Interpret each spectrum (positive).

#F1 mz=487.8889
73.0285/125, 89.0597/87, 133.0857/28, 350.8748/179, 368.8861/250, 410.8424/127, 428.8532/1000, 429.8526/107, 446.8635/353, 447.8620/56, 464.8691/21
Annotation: Reads as inorganic or metal-containing ion. RT 40 s.

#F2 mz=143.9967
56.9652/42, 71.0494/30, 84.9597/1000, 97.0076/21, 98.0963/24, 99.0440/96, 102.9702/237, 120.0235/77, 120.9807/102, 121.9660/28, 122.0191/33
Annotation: Reads as inorganic or metal-containing ion. This scan alone may not settle the call. RT 41 s.

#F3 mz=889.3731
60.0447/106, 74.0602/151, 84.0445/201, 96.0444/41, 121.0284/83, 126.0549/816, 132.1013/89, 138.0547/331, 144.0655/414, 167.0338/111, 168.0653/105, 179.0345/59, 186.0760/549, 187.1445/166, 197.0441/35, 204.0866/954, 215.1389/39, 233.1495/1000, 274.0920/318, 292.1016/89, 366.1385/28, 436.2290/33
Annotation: Best ion formula, uncertain: C35H61N4O22+. RT 42 s.
Peak assignments: 60.0447 C2H6NO+; 74.0602 C3H8NO+; 84.0445 C4H6NO+; 96.0444 C5H6NO+; 121.0284 C7H5O2+; 126.0549 C6H8NO2+; 132.1013 C6H14NO2+; 138.0547 C7H8NO2+; 144.0655 C6H10NO3+; 167.0338 C8H7O4+; 168.0653 C8H10NO3+; 186.0760 C8H12NO4+; 187.1445 C9H19N2O2+; 204.0866 C8H14NO5+; 233.1495 C10H21N2O4+; 274.0920 C11H16NO7+

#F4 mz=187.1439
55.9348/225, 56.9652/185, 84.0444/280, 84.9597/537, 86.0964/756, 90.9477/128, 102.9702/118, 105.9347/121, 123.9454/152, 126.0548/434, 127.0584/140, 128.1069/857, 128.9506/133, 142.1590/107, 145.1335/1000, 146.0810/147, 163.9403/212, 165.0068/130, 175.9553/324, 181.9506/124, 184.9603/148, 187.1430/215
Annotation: The ion is C9H19N2O2+. This scan alone may not settle the call. RT 43 s.

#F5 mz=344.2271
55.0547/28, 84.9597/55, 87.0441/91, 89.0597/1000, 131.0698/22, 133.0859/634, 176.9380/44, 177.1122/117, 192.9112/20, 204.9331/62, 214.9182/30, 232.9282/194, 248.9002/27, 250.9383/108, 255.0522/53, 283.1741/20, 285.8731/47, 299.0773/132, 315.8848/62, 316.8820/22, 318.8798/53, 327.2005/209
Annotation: [M+NH4]+ of C14H30O8: heptaethylene glycol, OCCOCCOCCOCCOCCOCCOCCO. This scan alone may not settle the call. RT 49 s.
Possible structures for C14H30O8 [M+NH4]+ (probability): heptaethylene glycol, OCCOCCOCCOCCOCCOCCOCCO (0.93); not listed (0.07)
Peak assignments: 87.0441 C4H7O2+; 89.0597 C4H9O2+; 177.1122 C8H17O4+; 327.2005 C14H31O8+ loss of NH3

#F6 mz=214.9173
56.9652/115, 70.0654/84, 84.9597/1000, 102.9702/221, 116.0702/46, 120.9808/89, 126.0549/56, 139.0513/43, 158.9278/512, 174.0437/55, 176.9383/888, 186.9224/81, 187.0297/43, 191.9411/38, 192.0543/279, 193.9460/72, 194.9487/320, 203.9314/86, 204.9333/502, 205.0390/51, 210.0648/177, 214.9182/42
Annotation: Reads as inorganic or metal-containing ion. RT 50 s.

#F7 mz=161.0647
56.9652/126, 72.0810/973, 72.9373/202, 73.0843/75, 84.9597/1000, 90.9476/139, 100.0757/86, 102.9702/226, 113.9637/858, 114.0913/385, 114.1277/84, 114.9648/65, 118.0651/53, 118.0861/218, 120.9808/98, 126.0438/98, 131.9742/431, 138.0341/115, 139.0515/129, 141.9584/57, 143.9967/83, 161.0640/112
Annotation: Not annotated. RT 51 s.

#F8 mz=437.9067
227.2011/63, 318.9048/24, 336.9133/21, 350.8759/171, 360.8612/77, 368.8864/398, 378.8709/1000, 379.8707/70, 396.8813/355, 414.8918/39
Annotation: Reads as inorganic or metal-containing ion. RT 51 s.

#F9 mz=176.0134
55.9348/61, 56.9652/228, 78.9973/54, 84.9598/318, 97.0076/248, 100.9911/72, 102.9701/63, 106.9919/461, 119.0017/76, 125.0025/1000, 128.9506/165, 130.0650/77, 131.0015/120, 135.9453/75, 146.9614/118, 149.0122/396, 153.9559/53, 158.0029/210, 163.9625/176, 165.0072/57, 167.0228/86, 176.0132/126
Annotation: Reads as calcium adduct ion (CaC6H6N3O+). RT 52 s.

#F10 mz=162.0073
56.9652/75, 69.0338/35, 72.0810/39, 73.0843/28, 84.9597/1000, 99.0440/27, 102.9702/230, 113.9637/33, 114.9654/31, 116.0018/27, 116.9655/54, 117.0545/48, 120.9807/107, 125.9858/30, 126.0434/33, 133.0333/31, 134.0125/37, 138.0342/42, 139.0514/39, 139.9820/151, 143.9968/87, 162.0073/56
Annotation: Reads as metal adduct ion. RT 52 s.

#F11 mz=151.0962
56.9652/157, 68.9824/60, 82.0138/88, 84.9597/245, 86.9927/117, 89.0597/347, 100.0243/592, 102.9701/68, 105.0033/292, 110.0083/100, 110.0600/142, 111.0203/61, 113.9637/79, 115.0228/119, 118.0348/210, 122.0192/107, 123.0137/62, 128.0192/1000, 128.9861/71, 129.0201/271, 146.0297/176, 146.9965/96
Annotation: Likely formula C6H14O4 ([M+H]+, ion C6H15O4+). Much of the strong signal is not assigned to this ion. RT 52 s.

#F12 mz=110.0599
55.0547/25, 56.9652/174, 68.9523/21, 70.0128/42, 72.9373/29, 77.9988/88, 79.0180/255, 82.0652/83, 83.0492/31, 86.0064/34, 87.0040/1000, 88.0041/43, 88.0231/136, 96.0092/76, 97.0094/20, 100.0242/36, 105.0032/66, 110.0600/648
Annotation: Best ion formula, uncertain: C6H8NO+. This scan alone may not settle the call. Much of the strong signal is not assigned to this ion. RT 53 s.

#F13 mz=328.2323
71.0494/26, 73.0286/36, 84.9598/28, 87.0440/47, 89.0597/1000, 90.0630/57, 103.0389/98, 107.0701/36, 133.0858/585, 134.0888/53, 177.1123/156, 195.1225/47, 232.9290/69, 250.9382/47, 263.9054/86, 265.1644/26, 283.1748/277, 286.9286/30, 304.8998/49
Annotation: Likely formula C14H30O7 ([M+NH4]+, ion C14H34NO7+). Likely class: Organooxygen compounds. RT 54 s.
Possible structures for C14H30O7 [M+NH4]+ (probability): CCOCCOCCOCCOCCOCCOCCO (0.54); not listed (0.46)
Peak assignments: 87.0440 C4H7O2+; 89.0597 C4H9O2+; 103.0389 C4H7O3+; 177.1123 C8H17O4+; 195.1225 C8H19O5+; 283.1748 C12H27O7+ loss of C2H7N

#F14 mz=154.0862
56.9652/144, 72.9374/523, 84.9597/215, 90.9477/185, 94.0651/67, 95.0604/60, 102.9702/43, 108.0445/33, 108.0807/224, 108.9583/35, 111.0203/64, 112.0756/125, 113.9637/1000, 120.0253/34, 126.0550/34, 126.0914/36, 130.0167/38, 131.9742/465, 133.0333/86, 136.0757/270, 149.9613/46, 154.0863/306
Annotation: The ion is C8H12NO2+. This scan alone may not settle the call. Much of the strong signal is not assigned to this ion. RT 54 s.

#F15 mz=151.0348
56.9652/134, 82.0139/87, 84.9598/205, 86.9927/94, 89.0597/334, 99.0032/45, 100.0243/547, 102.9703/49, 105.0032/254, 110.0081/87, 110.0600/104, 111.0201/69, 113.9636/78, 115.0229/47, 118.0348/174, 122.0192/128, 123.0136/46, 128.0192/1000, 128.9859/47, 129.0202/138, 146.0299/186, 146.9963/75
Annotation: Reads as magnesium adduct ion (MgC5H7N2O2+). This scan alone may not settle the call. RT 54 s.

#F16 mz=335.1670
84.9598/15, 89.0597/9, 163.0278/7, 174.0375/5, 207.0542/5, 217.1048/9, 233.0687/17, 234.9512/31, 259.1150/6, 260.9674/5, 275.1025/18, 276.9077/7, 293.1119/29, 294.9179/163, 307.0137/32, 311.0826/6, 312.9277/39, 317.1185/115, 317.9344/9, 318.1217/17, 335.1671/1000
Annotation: Best ion formula, uncertain: C13H28NaO8+. Another ion of the same compound would help confirm this. RT 55 s.

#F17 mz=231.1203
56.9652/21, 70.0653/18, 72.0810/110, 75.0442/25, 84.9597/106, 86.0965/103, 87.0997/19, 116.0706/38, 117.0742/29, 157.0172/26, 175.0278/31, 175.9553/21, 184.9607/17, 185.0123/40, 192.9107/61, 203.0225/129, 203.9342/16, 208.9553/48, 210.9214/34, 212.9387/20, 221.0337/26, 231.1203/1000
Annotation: Low-mass fragments fit 86.0965 C5H12N+, 75.0442 C3H7O2+, 72.0810 C4H10N+, 70.0653 C4H8N+. Possible markers: 86.0965 (leucine or isoleucine immonium). RT 56 s.

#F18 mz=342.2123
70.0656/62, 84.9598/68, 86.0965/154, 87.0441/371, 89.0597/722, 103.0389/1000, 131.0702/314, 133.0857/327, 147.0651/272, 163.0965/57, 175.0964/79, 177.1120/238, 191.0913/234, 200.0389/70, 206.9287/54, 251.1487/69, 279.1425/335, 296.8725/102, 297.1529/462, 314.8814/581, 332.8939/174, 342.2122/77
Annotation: Tentatively CCOC(=O)COCCOCCOCCOCCOCCO or a related isomer (C14H28O8, [M+NH4]+). RT 57 s.
Possible structures for C14H28O8 [M+NH4]+ (probability): CCOC(=O)COCCOCCOCCOCCOCCO (0.42); not listed (0.58)
Peak assignments: 87.0441 C4H7O2+; 89.0597 C4H9O2+; 103.0389 C4H7O3+; 131.0702 C6H11O3+; 147.0651 C6H11O4+; 163.0965 C7H15O4+; 175.0964 C8H15O4+; 177.1120 C8H17O4+; 251.1487 C11H23O6+ loss of C3H9NO2; 342.2122 C14H32NO8+ (precursor)

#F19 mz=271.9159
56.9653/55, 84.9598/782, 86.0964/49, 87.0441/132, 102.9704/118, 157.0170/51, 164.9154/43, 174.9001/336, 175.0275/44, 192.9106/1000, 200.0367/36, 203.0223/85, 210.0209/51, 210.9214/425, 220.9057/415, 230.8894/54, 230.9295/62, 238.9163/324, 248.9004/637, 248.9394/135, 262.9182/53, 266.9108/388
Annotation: Reads as inorganic or metal-containing ion. RT 57 s.

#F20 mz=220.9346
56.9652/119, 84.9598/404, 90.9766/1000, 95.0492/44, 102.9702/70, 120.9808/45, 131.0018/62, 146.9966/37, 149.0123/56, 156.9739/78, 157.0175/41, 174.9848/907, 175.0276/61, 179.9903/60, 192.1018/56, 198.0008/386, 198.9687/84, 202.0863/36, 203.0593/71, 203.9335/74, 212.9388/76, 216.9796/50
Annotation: Reads as inorganic or metal-containing ion. RT 57 s.

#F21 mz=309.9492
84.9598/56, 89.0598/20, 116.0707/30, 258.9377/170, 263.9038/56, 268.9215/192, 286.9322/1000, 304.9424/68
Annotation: Reads as inorganic or metal-containing ion. RT 58 s.

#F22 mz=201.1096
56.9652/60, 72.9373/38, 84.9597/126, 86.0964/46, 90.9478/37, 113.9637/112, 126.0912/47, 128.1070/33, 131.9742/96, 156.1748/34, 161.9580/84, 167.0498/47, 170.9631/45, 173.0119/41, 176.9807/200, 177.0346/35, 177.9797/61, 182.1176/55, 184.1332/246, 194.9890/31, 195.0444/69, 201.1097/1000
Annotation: Low-mass fragments fit 128.1070 C7H14NO+, 126.0912 C7H12NO+. RT 58 s.

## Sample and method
Organism: Homo sapiens
Acquired on: Q Exactive
Study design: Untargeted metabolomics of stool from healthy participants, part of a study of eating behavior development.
Method: C18 RP-UHPLC, Q Exactive, positive mode
Extract: ethanol-water (9:1)
Clinical group: healthy
Material: stool
Data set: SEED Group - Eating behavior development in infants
Keywords: Metabolomics
